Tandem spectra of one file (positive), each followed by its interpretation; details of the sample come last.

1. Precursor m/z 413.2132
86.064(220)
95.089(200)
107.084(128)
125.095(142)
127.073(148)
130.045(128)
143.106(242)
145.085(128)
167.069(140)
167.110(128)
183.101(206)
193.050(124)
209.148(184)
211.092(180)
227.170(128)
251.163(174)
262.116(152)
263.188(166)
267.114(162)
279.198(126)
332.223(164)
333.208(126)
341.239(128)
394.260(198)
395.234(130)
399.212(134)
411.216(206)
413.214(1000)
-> Ion formula C19H34NaO8+; adduct and structure open. Another ion of the same compound would help confirm this. Eluted at 235 s.

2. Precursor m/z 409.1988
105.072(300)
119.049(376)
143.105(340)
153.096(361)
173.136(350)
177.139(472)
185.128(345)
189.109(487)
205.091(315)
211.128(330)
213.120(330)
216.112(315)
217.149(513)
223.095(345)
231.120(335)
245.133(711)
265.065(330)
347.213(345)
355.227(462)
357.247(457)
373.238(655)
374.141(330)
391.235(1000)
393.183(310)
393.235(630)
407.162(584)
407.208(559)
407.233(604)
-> Ion formula probably C23H30NaO5+. A better scan would help confirm this. Much of the strong signal is not assigned to this ion. Eluted at 233 s.

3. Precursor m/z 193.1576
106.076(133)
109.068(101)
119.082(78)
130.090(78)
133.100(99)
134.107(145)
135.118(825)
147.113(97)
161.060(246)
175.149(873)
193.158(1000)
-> Ion formula C13H21O+; adduct and structure open. A better scan would help confirm this. Eluted at 234 s.

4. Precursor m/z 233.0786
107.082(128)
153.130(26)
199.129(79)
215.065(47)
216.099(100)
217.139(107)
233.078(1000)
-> Ion formula C11H14NaO4+; adduct and structure open. A better scan would help confirm this. Eluted at 234 s.

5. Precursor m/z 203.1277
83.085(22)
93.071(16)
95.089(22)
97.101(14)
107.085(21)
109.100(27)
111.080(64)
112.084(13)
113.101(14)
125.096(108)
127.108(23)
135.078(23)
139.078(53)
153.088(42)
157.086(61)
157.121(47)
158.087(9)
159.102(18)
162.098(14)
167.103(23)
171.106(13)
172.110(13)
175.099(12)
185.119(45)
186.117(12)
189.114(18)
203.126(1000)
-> Ion formula C10H19O4+; adduct and structure open. A better scan would help confirm this. Eluted at 234 s.

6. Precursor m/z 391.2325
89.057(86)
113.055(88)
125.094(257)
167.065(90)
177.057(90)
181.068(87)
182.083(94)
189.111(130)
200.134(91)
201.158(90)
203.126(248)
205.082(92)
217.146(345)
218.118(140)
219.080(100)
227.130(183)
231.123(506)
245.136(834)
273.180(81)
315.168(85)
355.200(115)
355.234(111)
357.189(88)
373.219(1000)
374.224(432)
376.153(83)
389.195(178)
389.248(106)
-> Ion formula probably C19H35O8+. Eluted at 234 s.
Peak assignments: 189.111 C9H17O4+; 203.126 C10H19O4+; 231.123 C11H19O5+; 245.136 C12H21O5+; 357.189 C18H29O7+ (CH6O lost); 373.219 C19H33O7+ (H2O lost)

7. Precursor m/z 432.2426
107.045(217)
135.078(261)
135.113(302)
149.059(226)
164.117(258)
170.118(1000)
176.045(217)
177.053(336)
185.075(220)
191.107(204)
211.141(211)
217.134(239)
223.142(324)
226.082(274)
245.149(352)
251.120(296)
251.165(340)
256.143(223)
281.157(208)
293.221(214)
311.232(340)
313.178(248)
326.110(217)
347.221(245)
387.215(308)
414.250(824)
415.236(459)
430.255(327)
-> Small ions: 170.118 C9H16NO2+, 164.117 C9H14N3+. No formula scored well. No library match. Eluted at 235 s.

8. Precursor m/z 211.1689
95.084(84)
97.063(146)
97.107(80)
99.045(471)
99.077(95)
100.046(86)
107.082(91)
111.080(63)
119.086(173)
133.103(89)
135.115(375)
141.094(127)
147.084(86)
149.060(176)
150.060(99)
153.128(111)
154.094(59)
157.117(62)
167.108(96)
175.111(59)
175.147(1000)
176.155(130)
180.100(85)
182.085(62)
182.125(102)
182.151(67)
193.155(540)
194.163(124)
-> Ion C13H23O2+, likely [M+H]+ of C13H22O2; structure open. Eluted at 234 s.

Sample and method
Acquired on: maXis
Sample: run type: blank
Title: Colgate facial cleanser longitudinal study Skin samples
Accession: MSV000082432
